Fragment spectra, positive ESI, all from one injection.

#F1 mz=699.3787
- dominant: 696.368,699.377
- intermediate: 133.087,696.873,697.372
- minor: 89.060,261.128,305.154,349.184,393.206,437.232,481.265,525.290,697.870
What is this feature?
By mass alone: 89.060 C4H9O2+. Observed at 3.9 min.

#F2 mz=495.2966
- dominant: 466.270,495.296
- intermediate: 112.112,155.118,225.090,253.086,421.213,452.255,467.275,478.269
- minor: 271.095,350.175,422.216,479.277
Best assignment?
Ion C28H39N4O4+, likely [M+H]+ of C28H38N4O4; structure open. Observed at 2.8 min.
Candidates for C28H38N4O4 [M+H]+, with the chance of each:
  O=C1CC2NCCCNCCCCN(CCCN1)C(=O)CCc1ccc(O)c(c1)Oc1ccc2cc1 (in silico), p=17%
  none of these, p=83%
Peak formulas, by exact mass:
  112.112 C7H14N+
  155.118 C8H15N2O+
  225.090 C15H13O2+
  253.086 C16H13O3+
  271.095 C14H13N3O3+•
  350.175 C22H24NO3+
  421.213 C25H29N2O4+ (C3H10N2 lost)
  452.255 C26H34N3O4+ (C2H5N lost)
  466.270 C27H36N3O4+ (CH3N lost)
  478.269 C28H36N3O4+ (NH3 lost)
  479.277 C28H37N3O4+•
  495.296 precursor

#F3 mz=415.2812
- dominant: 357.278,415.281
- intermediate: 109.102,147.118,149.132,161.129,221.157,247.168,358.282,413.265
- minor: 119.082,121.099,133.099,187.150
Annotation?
Likely Deoxycholic acid, CC(CCC(=O)O)C1CCC2C3CCC4CC(O)CCC4(C)C3CC(O)C12C or a close isomer (C24H40O4, [M+Na]+). Observed at 6.0 min.
Candidates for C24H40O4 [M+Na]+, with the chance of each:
  Deoxycholic acid, CC(CCC(=O)O)C1CCC2C3CCC4CC(O)CCC4(C)C3CC(O)C12C, p=38%
  ChenoDeoxyCholic acid, CC(CCC(=O)O)C1CCC2C3C(O)CC4CC(O)CCC4(C)C3CCC12C, p=8%
  CC(CCC(=O)O)C1CCC2C3CCC4CC(O)CCC4(C)C3C(O)CC12C, p=6%
  1beta,3alpha-Dihydroxy-5beta-cholan-24-oic Acid, CC(CCC(=O)O)C1CCC2C3CCC4CC(O)CC(O)C4(C)C3CCC12C, p=4%
  Avideoxycholic acid, CC(CCC(=O)O)C1C(O)CC2C3CCC4CC(O)CCC4(C)C3CCC21C, p=3%
  none of these, p=41%
Peak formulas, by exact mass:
  109.102 C8H13+
  149.132 C11H17+
  357.278 C24H37O2+ (H3NaO2 lost)
  415.281 precursor

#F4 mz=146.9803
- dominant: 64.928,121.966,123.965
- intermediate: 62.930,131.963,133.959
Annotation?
Reads as inorganic or metal-containing ion. Observed at 12.2 min.

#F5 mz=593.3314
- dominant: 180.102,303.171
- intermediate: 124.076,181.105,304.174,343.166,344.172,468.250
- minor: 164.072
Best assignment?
[M+H]+ of C33H44N4O6; best candidate, uncertain: Urobilinogen, CCC1=C(C)C(Cc2[nH]c(Cc3[nH]c(CC4NC(=O)C(C)=C4CC)c(C)c3CCC(=O)O)c(CCC(=O)O)c2C)NC1=O. Observed at 5.3 min.
Candidates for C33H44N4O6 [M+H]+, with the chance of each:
  Urobilinogen, CCC1=C(C)C(Cc2[nH]c(Cc3[nH]c(CC4NC(=O)C(C)=C4CC)c(C)c3CCC(=O)O)c(CCC(=O)O)c2C)NC1=O, p=69%
  CCC1=C(C)C(Cc2[nH]c(Cc3[nH]c(CC4NC(=O)C(CC)=C4C)c(C)c3CCC(=O)O)c(CCC(=O)O)c2C)NC1=O, p=6%
  none of these, p=25%
Peak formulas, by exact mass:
  124.076 C7H10NO+
  180.102 C10H14NO2+
  303.171 C17H23N2O3+
  343.166 C19H23N2O4+

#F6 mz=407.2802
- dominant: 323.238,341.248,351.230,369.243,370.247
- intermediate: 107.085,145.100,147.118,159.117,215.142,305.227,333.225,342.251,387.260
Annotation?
Ion formula probably C24H39O5+. This scan alone may not settle the call. Observed at 4.5 min.

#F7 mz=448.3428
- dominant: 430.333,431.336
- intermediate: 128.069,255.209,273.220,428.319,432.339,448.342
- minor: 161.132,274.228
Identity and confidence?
Composition C27H46NO4+; not identified further. Class: Steroids and steroid derivatives. This scan alone may not settle the call. Observed at 4.0 min.
Peak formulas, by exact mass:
  430.333 C27H44NO3+ (H2O lost)
  448.342 precursor

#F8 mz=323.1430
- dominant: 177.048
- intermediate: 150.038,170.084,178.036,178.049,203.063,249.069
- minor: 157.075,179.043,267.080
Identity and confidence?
Ion C16H23N2O3S+, likely [M+H]+ of C16H22N2O3S; structure open. This scan alone may not settle the call. Observed at 3.3 min.
Peak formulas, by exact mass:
  177.048 C9H9N2S+
  203.063 C11H11N2S+
  249.069 C12H13N2O2S+ (C4H10O lost)

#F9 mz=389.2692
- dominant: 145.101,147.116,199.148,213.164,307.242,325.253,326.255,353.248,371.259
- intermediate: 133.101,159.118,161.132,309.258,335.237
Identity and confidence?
[M+H]+ of C24H36O4; best candidate, uncertain: 3,12-Diketocholanic acid, CC(CCC(=O)O)C1CCC2C3CCC4CC(=O)CCC4(C)C3CC(=O)C12C. Observed at 5.7 min.
Candidates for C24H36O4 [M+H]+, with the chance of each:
  3,12-Diketocholanic acid, CC(CCC(=O)O)C1CCC2C3CCC4CC(=O)CCC4(C)C3CC(=O)C12C, p=69%
  7,12-Dioxo-5beta-cholan-24-oic acid, CC(CCC(=O)O)C1CCC2C3C(=O)CC4CCCCC4(C)C3CC(=O)C12C, p=3%
  none of these, p=28%
Peak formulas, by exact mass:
  133.101 C10H13+
  145.101 C11H13+
  147.116 C11H15+
  159.118 C12H15+
  161.132 C12H17+
  199.148 C15H19+
  213.164 C16H21+
  307.242 C23H31+ (CH6O4 lost)
  309.258 C23H33+ (CH4O4 lost)
  325.253 C23H33O+ (CH2O2 + H2O lost)
  335.237 C24H31O+ (3 H2O lost)
  353.248 C24H33O2+ (2 H2O lost)
  371.259 C24H35O3+ (H2O lost)

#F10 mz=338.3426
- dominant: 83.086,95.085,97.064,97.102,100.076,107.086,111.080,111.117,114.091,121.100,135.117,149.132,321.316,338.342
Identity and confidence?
Ion C22H44NO+, likely [M+H]+ of C22H43NO; structure open. Observed at 9.2 min.
Peak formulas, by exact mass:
  83.086 C6H11+
  95.085 C7H11+
  97.064 C6H9O+
  97.102 C7H13+
  100.076 C5H10NO+
  107.086 C8H11+
  111.080 C7H11O+
  111.117 C8H15+
  114.091 C6H12NO+
  121.100 C9H13+
  135.117 C10H15+
  149.132 C11H17+
  321.316 C22H41O+ (NH3 lost)
  338.342 precursor

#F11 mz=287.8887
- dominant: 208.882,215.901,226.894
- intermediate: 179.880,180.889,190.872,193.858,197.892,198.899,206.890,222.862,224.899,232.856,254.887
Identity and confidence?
Reads as inorganic or metal-containing ion. Observed at 12.5 min.

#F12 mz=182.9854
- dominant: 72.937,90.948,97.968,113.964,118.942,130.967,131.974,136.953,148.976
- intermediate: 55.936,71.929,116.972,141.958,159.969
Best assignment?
Reads as inorganic or metal-containing ion. Observed at 12.5 min.

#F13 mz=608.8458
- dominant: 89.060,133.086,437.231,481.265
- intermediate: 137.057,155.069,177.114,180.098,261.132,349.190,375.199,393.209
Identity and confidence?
By mass alone: 133.086 C6H13O3+, 89.060 C4H9O2+. Possible markers: 133.086 (polyethylene glycol unit), 89.060 (polyethylene glycol unit). Observed at 3.8 min.

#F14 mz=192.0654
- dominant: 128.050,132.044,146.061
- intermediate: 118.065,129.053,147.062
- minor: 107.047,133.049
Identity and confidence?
Ion C10H10NO3+, likely [M+H]+ of C10H9NO3; structure open. This scan alone may not settle the call. Observed at 2.6 min.
Candidates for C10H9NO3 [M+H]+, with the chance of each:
  (2-oxo-2,3-dihydro-1H-indol-3-yl)acetic acid, O=C(O)CC1C(O)=Nc2ccccc21, p=12%
  2-(5-hydroxy-2H-indol-3-yl)acetic acid, O=C(O)CC1=c2cc(O)ccc2=NC1, p=9%
  2-hydroxyimino-6-methoxy-3H-inden-1-one, COc1ccc2c(c1)C(=O)C(=NO)C2, p=4%
  none of these, p=75%
Peak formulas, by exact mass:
  118.065 C8H8N+ (C2H2O3 lost)
  128.050 C9H6N+ (CH2O2 + H2O lost)
  132.044 C8H6NO+ (C2H4O2 lost)
  146.061 C9H8NO+ (CH2O2 lost)

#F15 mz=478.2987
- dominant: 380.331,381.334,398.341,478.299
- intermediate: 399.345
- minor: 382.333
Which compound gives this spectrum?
Ion formula probably C27H44NO4S+. Class: Steroids and steroid derivatives. Observed at 4.4 min.
Peak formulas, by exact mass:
  380.331 C27H42N+ (H2O4S lost)
  398.341 C27H44NO+ (SO3 lost)
  478.299 precursor

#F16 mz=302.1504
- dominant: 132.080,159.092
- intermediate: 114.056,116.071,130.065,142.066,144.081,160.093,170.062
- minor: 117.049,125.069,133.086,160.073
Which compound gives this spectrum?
Likely trp-pro, NC(Cc1c[nH]c2ccccc12)C(=O)N1CCCC1C(=O)O or a close isomer (C16H19N3O3, [M+H]+). Observed at 2.8 min.
Candidates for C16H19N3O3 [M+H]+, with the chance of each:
  trp-pro, NC(Cc1c[nH]c2ccccc12)C(=O)N1CCCC1C(=O)O, p=85%
  none of these, p=15%
Peak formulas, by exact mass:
  116.071 C5H10NO2+
  130.065 C9H8N+
  132.080 C9H10N+
  142.066 C10H8N+
  144.081 C10H10N+
  159.092 C10H11N2+

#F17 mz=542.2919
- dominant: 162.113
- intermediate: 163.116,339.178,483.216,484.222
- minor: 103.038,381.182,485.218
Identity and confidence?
Neutral losses: C3H9N to 483.216. By mass alone: 162.113 C7H16NO3+. Observed at 5.2 min.

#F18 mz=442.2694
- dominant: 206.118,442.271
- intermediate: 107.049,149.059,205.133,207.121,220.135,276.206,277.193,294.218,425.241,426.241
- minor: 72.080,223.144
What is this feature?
Ion C25H36N3O4+, likely [M+H]+ of C25H35N3O4; structure open. Observed at 3.1 min.
Candidates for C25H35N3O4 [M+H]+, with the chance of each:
  NCCCCN(CCCNC(=O)CCc1ccc(O)cc1)C(=O)CCc1ccc(O)cc1 (in silico), p=11%
  O=C(CCc1ccc(O)cc1)NCCCCNCCCNC(=O)CCc1ccc(O)cc1 (in silico), p=5%
  none of these, p=84%
Peak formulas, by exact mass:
  72.080 C4H10N+
  107.049 C7H7O+
  149.059 C9H9O2+
  205.133 C12H17N2O+
  206.118 C12H16NO2+
  223.144 C12H19N2O2+
  276.206 C16H26N3O+
  294.218 C16H28N3O2+
  442.271 precursor

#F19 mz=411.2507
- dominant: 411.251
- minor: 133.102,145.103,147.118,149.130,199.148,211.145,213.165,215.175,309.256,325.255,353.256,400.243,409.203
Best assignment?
Ion formula probably C24H36NaO4+. Observed at 5.7 min.

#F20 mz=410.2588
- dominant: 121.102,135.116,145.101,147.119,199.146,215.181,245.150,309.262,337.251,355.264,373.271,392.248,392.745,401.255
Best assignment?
Neutral losses: H2O to 392.248. By mass alone: 145.101 C11H13+, 121.102 C9H13+. Observed at 5.7 min.

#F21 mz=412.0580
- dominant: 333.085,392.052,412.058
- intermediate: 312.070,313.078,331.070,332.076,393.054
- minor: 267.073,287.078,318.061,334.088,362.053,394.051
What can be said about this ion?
Likely Carboxylic acid celecoxib, NS(=O)(=O)c1ccc(-n2nc(C(F)(F)F)cc2-c2ccc(C(=O)O)cc2)cc1 (C17H12F3N3O4S, [M+H]+). Observed at 5.1 min.
Candidates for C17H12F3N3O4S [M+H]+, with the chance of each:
  Carboxylic acid celecoxib, NS(=O)(=O)c1ccc(-n2nc(C(F)(F)F)cc2-c2ccc(C(=O)O)cc2)cc1, p=82%
  none of these, p=18%
Peak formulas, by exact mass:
  267.073 C16H9F2N2+
  287.078 C16H10F3N2+
  313.078 C17H11F2N2O2+ (H2FNO2S lost)
  332.076 C17H11F3N2O2+•
  333.085 C17H12F3N2O2+ from *c1ccc(-n2nc(C(F)(F)F)cc2-c2ccc(C(=O)O)cc2)cc1
  392.052 C17H12F2N3O4S+ (HF lost)
  412.058 precursor

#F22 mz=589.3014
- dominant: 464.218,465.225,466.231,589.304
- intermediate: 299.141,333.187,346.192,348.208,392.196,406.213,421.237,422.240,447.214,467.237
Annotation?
Ion C33H41N4O6+, likely [M+H]+ of C33H40N4O6; structure open. Class: Tetrapyrroles and derivatives. Observed at 4.6 min.
Candidates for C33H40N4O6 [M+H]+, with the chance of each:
  CC=C1C(=CC2=NC(=Cc3[nH]c(CC4NC(=O)C(CC)=C4C)c(C)c3CCC(=O)O)C(CCC(=O)O)=C2C)NC(=O)C1C (in silico), p=13%
  none of these, p=87%
Peak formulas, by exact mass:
  346.192 C22H24N3O+
  348.208 C22H26N3O+
  392.196 C23H26N3O3+
  406.213 C24H28N3O3+
  464.218 C26H30N3O5+
  589.304 precursor

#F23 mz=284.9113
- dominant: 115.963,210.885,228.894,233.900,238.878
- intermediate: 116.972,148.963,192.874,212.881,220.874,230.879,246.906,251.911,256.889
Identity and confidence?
Reads as inorganic or metal-containing ion. Observed at 11.1 min.

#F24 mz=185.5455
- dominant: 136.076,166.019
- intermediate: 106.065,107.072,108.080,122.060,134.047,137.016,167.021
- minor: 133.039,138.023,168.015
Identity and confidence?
Unknown. Observed at 3.6 min.

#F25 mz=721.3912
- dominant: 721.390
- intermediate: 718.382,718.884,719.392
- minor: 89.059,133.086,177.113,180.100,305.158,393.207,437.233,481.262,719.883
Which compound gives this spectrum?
By mass alone: 133.086 C6H13O3+, 89.059 C4H9O2+. Possible markers: 133.086 (polyethylene glycol unit). Observed at 4.0 min.

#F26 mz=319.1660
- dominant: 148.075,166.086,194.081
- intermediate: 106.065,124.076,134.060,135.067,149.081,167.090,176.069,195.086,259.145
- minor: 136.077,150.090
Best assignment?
Ion C17H23N2O4+, likely [M+H]+ of C17H22N2O4; structure open. Observed at 3.8 min.
Peak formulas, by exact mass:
  106.065 C7H8N+
  124.076 C7H10NO+
  134.060 C8H8NO+
  135.067 C8H9NO+•
  148.075 C9H10NO+
  150.090 C9H12NO+
  166.086 C9H12NO2+
  194.081 C10H12NO3+
  259.145 C15H19N2O2+ (C2H4O2 lost)

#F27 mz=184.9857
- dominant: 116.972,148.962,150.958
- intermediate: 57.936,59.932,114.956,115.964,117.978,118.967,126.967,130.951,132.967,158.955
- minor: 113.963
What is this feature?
Reads as inorganic or metal-containing ion. Observed at 12.2 min.

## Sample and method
Species: Homo sapiens
Acquired on: impact
Material: feces
Clinical group: Crohn's disease
Treatment: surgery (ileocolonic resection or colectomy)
Dataset: SEED Grants - IBD Fecal
Accession: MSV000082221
